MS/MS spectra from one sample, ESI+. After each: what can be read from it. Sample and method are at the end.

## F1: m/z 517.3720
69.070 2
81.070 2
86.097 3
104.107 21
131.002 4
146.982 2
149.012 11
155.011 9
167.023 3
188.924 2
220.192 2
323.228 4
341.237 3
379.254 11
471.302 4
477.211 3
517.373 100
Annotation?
Low-mass fragments fit 104.107 C5H14NO+, 86.097 C5H12N+, 81.070 C6H9+, 69.070 C5H9+. RT 7.0 min.

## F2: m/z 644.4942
59.050 4 C3H7O+
65.055 3
87.044 7 C4H7O2+
89.060 100 C4H9O2+
104.107 3
133.086 77 C6H13O3+
177.112 14 C8H17O4+
345.239 4
Annotation?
C32H70NO11+; most likely C32H66O11 as [M+NH4]+. No structure assigned. Confidence 0.88. RT 6.9 min.
Candidates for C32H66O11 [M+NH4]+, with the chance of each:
CCCCCCCCCCCCOCCOCCOCCOCCOCCOCCOCCOCCOCCOCCO (37%)
CC(C)CC(C)CC(CC(C)C)OCCOCCOCCOCCOCCOCCOCCOCCOCCOCCO (6%)
CCCCCCCCCCC(C)OCCOCCOCCOCCOCCOCCOCCOCCOCCOCCO (in silico) (4%)
other (53%)

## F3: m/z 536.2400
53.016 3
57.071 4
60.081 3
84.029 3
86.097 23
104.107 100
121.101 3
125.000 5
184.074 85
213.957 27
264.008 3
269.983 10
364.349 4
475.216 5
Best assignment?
Low-mass fragments fit 104.107 C5H14NO+, 86.097 C5H12N+. RT 6.9 min.

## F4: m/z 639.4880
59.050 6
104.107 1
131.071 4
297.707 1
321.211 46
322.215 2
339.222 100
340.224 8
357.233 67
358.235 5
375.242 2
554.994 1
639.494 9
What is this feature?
Tentative formulas, best first: C34H73O6P2+, score 0.31. Low-mass fragments fit 59.050 C3H7O+. RT 7.0 min.

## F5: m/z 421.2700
57.070 18 C4H9+
67.055 8 C5H7+
69.071 6 C5H9+
71.086 7 C5H11+
81.070 8 C6H9+
83.086 8 C6H11+
95.086 10 C7H11+
98.985 26 H4O4P+
109.102 7 C8H13+
146.983 6
155.011 100 C3H8O5P+
272.820 6
349.285 5
358.227 5
Annotation?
Best ion formula, uncertain: C21H42O6P+. Confidence 0.74. RT 6.8 min.
Candidates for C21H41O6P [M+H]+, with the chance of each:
CPA(18:0/0:0), CCCCCCCCCCCCCCCCCC(=O)OCC1COP(=O)(O)O1 (41%)
other (59%)

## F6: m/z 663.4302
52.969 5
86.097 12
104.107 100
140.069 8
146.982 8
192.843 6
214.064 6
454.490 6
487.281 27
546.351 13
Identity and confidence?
Low-mass fragments fit 104.107 C5H14NO+, 86.097 C5H12N+. RT 6.9 min.

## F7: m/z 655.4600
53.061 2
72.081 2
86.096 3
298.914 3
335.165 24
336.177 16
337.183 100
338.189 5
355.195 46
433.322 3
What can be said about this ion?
Tentative formulas, best first: C39H64N2O4P+, score 0.08. RT 7.0 min.

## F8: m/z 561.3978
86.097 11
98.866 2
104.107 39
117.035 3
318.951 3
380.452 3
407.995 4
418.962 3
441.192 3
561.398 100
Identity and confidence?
Low-mass fragments fit 104.107 C5H14NO+, 86.097 C5H12N+. RT 7.0 min.

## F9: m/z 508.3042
57.071 3
70.029 2
71.086 3
81.070 3
83.086 1
85.101 2
86.097 6 C5H12N+
88.040 100 C3H6NO2+
89.043 1
95.086 3
97.101 2
98.984 5 H4O4P+
104.107 10 C5H14NO+
109.102 3
111.117 1
125.000 2
155.011 28 C3H8O5P+
163.016 2
184.074 2
267.269 2
354.302 2
421.273 4
Which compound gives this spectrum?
Best ion formula, uncertain: C24H47NO8P+. Likely class: Glycerophospholipids. Confidence 0.81. RT 6.9 min.

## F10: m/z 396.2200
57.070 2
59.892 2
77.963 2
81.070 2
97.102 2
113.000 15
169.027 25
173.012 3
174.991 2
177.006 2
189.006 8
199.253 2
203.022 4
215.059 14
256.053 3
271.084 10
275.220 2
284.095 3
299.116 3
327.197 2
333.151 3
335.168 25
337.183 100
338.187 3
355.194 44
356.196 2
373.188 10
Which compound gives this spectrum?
Tentative formulas, best first: C21H34NO4S+, score 0.25. RT 7.0 min.

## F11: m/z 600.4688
59.050 3
87.045 2
89.060 100 C4H9O2+
104.107 11
133.086 53 C6H13O3+
177.113 18 C8H17O4+
184.074 11 C9H12O4+•
247.985 2
362.029 2
375.746 2
415.254 12 C18H39O10+
450.772 10
Best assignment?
Likely Polidocanol, CCCCCCCCCCCCOCCOCCOCCOCCOCCOCCOCCOCCOCCO or a close isomer (C30H62O10, [M+NH4]+). Likely class: Organooxygen compounds. Confidence 0.85. RT 7.0 min.
Candidates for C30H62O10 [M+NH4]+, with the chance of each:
Polidocanol, CCCCCCCCCCCCOCCOCCOCCOCCOCCOCCOCCOCCOCCO (85%)
other (15%)

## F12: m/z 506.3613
55.055 1
57.070 4
62.061 6 C2H8NO+
69.070 1
70.029 3
71.086 3
81.070 4
83.086 4
85.102 1
86.097 3
88.040 100 C3H6NO2+
89.043 1
95.086 5 C7H11+
97.101 5 C7H13+
98.985 4
104.107 10 C5H14NO+
109.102 3
111.117 1
123.117 2
155.011 32 C3H8O5P+
184.074 1
195.003 1
267.268 1
336.327 1
367.322 20 C23H43O3+
368.325 2
421.273 3
447.350 3
What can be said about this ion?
Probably LPC 18:0, C26H54NO7P, as [M+H-H2O]+. A better scan would help confirm this. Confidence 0.80. RT 7.0 min.

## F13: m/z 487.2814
57.070 8 C4H9+
71.086 6 C5H11+
104.107 5
146.982 45 C2H5NaO4P+
214.095 4
242.829 5
325.152 5
341.306 11 C21H41O3+
372.743 5
487.278 100 C23H45NaO7P+ (precursor)
What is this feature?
C23H45NaO7P+; most likely C23H45O7P as [M+Na]+. No structure assigned. Confidence 0.77. RT 6.9 min.
Candidates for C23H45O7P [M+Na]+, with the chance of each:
CCCCCCCCCCCCCCCCCC(=O)OCC(O)COP1(=O)OCCO1 (in silico) (12%)
C=COP(=O)(O)OCC(CO)OC(=O)CCCCCCCCCCCCCCCCC (8%)
other (80%)

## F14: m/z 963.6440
62.061 30 C2H8NO+
71.086 4 C5H11+
86.097 9 C5H12N+
91.895 4
97.057 4
104.107 12 C5H14NO+
188.939 5
341.306 100 C21H41O3+
456.083 6
464.315 10
472.182 5
482.326 21
771.165 6
Identity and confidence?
Best ion formula, uncertain: C46H97N2O14P2+. Confidence 0.89. RT 6.8 min.

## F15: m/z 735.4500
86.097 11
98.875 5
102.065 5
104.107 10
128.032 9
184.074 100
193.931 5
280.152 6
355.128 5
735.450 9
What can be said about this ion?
Low-mass fragments fit 104.107 C5H14NO+, 86.097 C5H12N+. RT 6.9 min.

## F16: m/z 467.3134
57.070 1 C4H9+
71.086 1 C5H11+
85.101 1 C6H13+
95.086 1 C7H11+
155.011 2
294.316 4
295.318 1
312.327 1
313.273 2 C19H37O3+
317.246 13 C19H34NaO2+
318.250 3
467.314 100 C28H44NaO4+ (precursor)
Which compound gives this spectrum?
Best ion formula, uncertain: C28H44NaO4+. A better scan would help confirm this. Confidence 0.75. RT 6.9 min.

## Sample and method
Source: Mus musculus
MS platform: Q Exactive
This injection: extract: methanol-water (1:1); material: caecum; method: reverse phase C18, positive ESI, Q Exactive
Dataset: ABX 3D Mouse Plates 1-16
